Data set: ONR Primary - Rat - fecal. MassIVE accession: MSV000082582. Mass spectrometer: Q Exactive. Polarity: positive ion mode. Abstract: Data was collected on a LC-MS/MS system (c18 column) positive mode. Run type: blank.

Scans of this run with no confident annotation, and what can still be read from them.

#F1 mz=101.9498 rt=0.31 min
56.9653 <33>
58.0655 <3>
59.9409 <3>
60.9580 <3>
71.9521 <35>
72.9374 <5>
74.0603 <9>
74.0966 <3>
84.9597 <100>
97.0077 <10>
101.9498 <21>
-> Reads as inorganic or metal-containing ion. (p = 0.65)

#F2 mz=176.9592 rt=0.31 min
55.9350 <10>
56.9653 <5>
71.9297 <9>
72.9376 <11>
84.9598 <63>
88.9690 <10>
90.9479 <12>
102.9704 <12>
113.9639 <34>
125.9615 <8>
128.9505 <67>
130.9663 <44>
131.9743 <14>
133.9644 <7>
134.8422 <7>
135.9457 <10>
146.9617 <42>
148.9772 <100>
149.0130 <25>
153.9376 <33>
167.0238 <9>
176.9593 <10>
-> Reads as inorganic or metal-containing ion. (p = 0.65)

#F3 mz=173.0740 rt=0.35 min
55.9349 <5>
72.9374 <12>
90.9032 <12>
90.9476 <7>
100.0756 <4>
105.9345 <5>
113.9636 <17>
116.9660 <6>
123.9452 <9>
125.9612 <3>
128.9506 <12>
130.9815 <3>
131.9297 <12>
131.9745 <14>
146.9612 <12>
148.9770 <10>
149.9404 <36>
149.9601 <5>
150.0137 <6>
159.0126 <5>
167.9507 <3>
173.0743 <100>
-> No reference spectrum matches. Formula: undetermined.
